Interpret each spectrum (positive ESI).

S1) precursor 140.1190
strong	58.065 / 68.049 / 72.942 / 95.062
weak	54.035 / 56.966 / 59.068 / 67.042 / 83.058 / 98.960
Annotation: Best ion formula, uncertain: C7H14N3+. Much of the strong signal is not assigned to this ion. Elutes at 0.3 min.

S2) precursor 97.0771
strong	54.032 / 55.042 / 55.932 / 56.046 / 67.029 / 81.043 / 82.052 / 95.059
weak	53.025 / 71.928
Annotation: By mass alone: 67.029 C3H3N2+. No formula scored well. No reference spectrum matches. Elutes at 0.3 min.

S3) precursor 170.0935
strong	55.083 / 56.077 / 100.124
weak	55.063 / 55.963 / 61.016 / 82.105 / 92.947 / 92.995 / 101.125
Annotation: Best ion formula, uncertain: C10H13NNa+. Another ion of the same compound would help confirm this. Much of the strong signal is not assigned to this ion. Elutes at 0.3 min.

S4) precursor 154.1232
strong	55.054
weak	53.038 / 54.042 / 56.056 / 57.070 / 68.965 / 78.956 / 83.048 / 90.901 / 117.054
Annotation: Best ion formula, uncertain: C9H16NO+. Elutes at 0.7 min.
Fragment ions: 83.048 = C5H7O+ (loss of C4H9N) | 57.070 = C4H9+ (loss of C5H7NO) | 55.054 = C4H7+ (loss of C5H9NO) | 53.038 = C4H5+

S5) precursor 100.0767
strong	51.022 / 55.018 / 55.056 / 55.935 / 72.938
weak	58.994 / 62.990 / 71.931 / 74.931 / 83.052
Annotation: Neutral losses: CH3NO to 55.056. By mass alone: 55.018 C3H3O+. No formula scored well. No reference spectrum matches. Elutes at 0.8 min.

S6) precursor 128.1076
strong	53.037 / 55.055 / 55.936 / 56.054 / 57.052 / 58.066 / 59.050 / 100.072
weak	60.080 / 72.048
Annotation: By mass alone: 60.080 C3H10N+, 59.050 C3H7O+, 58.066 C3H8N+, 55.055 C4H7+. No formula scored well. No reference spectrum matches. Elutes at 0.8 min.

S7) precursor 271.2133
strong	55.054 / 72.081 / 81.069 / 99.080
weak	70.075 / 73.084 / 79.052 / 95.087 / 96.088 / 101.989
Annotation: By mass alone: 95.087 C7H11+, 72.081 C4H10N+, 55.054 C4H7+. No formula scored well. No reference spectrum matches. Elutes at 1.0 min.

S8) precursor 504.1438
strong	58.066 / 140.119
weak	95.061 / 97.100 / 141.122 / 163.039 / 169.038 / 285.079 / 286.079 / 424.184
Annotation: Best ion formula, uncertain: C23H26N3O8S+. Elutes at 1.0 min.
Fragment ions: 424.184 = C23H26N3O5+ (loss of SO3) | 285.079 = C13H17O5S+ | 163.039 = C9H7O3+ | 140.119 = C7H14N3+ | 95.061 = C5H7N2+ | 58.066 = C3H8N+
Structure candidates for C23H25N3O8S [M+H]+, most likely first: CN(C)CCc1cn(C(c2ccc(O)c(O)c2)C2Oc3ccc(C=COS(=O)(=O)O)cc3O2)cn1, p=44% | other, p=56%

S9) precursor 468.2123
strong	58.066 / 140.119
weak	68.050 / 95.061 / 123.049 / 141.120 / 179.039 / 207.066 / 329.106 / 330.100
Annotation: By mass alone: 95.061 C5H7N2+, 58.066 C3H8N+. No formula scored well. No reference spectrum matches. Elutes at 1.3 min.

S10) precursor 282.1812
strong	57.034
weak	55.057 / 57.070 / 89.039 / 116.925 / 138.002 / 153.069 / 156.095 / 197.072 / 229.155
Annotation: By mass alone: 89.039 C7H5+, 57.070 C4H9+, 57.034 C3H5O+. No formula scored well. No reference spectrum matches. Elutes at 1.4 min.

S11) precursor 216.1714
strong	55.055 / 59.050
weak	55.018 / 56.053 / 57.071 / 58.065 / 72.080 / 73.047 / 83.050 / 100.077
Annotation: By mass alone: 100.077 C5H10NO+, 59.050 C3H7O+, 58.065 C3H8N+, 57.071 C4H9+, 55.055 C4H7+, 55.018 C3H3O+. No formula scored well. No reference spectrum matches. Elutes at 1.4 min.

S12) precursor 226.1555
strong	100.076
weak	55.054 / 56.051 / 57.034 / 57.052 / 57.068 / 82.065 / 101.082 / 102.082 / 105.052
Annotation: Best ion formula, uncertain: C14H21NNa+. Another ion of the same compound would help confirm this. Much of the strong signal is not assigned to this ion. Elutes at 1.4 min.

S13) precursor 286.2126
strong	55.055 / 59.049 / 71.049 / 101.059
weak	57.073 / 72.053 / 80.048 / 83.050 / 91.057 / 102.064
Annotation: By mass alone: 83.050 C5H7O+, 59.049 C3H7O+, 55.055 C4H7+. Candidate ion formulas, none certain: C14H28N3O3+ (score 0.15, explains 68%). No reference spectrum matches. Elutes at 1.5 min.

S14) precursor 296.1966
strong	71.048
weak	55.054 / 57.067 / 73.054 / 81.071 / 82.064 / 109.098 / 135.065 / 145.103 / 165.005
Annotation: By mass alone: 81.071 C6H9+, 55.054 C4H7+. Candidate ion formulas, none certain: C15H26N3O3+ (score 0.17, explains 48%). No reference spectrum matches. Elutes at 1.6 min.

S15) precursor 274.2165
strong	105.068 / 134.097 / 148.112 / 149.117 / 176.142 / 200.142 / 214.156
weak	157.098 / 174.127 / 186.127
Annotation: Best ion formula, uncertain: C18H28NO+. Elutes at 1.8 min.
Fragment ions: 200.142 = C14H18N+ (loss of C4H10O) | 186.127 = C13H16N+ (loss of C5H12O) | 176.142 = C12H18N+ (loss of C6H10O) | 174.127 = C12H16N+ | 148.112 = C10H14N+ | 134.097 = C9H12N+

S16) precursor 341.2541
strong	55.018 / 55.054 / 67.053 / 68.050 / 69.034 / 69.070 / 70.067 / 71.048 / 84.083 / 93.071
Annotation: By mass alone: 93.071 C7H9+, 69.070 C5H9+, 68.050 C4H6N+, 55.054 C4H7+, 55.018 C3H3O+. Candidate ion formulas, none certain: C17H33N4O3+ (score 0.11, explains 68%). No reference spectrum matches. Elutes at 2.0 min.

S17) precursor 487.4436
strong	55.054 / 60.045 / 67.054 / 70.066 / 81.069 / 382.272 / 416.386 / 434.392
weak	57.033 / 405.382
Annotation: By mass alone: 70.066 C4H8N+, 67.054 C5H7+, 60.045 C2H6NO+, 57.033 C3H5O+, 55.054 C4H7+. Often a marker: 70.066 (proline immonium); isomers are possible. Candidate ion formulas, none certain: C28H59N2O4+ (score 0.09, explains 62%). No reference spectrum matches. Elutes at 2.0 min.

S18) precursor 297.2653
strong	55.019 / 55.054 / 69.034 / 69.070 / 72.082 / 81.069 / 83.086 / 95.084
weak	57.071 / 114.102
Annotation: By mass alone: 83.086 C6H11+, 72.082 C4H10N+, 69.070 C5H9+, 57.071 C4H9+, 55.054 C4H7+, 55.019 C3H3O+. Candidate ion formulas, none certain: C16H33N4O+ (score 0.11, explains 87%). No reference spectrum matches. Elutes at 2.3 min.

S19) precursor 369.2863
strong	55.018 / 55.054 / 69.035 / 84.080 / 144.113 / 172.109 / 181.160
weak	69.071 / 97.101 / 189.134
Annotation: By mass alone: 97.101 C7H13+, 84.080 C5H10N+, 69.035 C4H5O+, 55.054 C4H7+, 55.018 C3H3O+. Often a marker: 84.080 (lysine or pipecolate immonium); isomers are possible. No formula scored well. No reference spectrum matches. Elutes at 2.4 min.

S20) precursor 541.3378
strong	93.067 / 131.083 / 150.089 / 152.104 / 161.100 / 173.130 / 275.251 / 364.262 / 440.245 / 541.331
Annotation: No formula scored well. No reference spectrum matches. Elutes at 2.6 min.

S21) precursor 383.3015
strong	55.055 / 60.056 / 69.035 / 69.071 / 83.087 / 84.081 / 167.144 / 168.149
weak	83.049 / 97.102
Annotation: By mass alone: 97.102 C7H13+, 84.081 C5H10N+, 83.087 C6H11+, 69.071 C5H9+, 69.035 C4H5O+, 55.055 C4H7+. Often a marker: 84.081 (lysine or pipecolate immonium); isomers are possible. Candidate ion formulas, none certain: C25H39N2O+ (score 0.11, explains 81%); C20H39N4O3+ (score 0.10, explains 84%). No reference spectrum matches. Elutes at 2.6 min.

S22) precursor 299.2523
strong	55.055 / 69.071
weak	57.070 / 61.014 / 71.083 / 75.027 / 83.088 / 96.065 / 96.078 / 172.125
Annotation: By mass alone: 69.071 C5H9+, 57.070 C4H9+, 55.055 C4H7+. Candidate ion formulas, none certain: C17H35N2S+ (score 0.21, explains 54%). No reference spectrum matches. Elutes at 3.0 min.

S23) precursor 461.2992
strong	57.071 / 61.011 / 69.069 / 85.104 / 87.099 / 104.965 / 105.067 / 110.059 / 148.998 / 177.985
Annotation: By mass alone: 69.069 C5H9+, 57.071 C4H9+. No formula scored well. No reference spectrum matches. Elutes at 3.9 min.

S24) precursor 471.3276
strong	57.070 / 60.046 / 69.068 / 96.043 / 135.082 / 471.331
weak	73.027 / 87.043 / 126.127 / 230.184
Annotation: By mass alone: 126.127 C8H16N+, 87.043 C4H7O2+, 69.068 C5H9+, 60.046 C2H6NO+, 57.070 C4H9+. No formula scored well. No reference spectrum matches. Elutes at 4.0 min.

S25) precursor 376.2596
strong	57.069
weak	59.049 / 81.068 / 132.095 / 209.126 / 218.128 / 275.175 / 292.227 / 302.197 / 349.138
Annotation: Likely formula C21H33N3O3 ([M+H]+, ion C21H34N3O3+). A better scan would help confirm this. Elutes at 4.5 min.
Fragment ions: 292.227 = C18H30NO2+ (loss of C3H4N2O) | 275.175 = C16H23N2O2+ | 218.128 = C12H16N3O+ | 59.049 = C3H7O+ | 57.069 = C4H9+
Structure candidates for C21H33N3O3 [M+H]+, most likely first: CC(C)(C)C(=O)Nc1cc(NC(=O)C(C)(C)C)cc(NC(=O)C(C)(C)C)c1, p=19% | other, p=81%

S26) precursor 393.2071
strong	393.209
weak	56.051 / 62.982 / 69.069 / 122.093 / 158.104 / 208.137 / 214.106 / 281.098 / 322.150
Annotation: By mass alone: 69.069 C5H9+, 56.051 C3H6N+. No formula scored well. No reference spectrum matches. Elutes at 6.0 min.

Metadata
Study organism: Marine sponges, algae and tunicates
Study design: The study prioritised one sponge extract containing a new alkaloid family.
Extract: n-BuOH partition of EtOH extract
Method: UPLC-QTOF MS/MS, Agilent 6545
Material: marine sponge n-BuOH extract
Dataset: Marine Specimens Lab
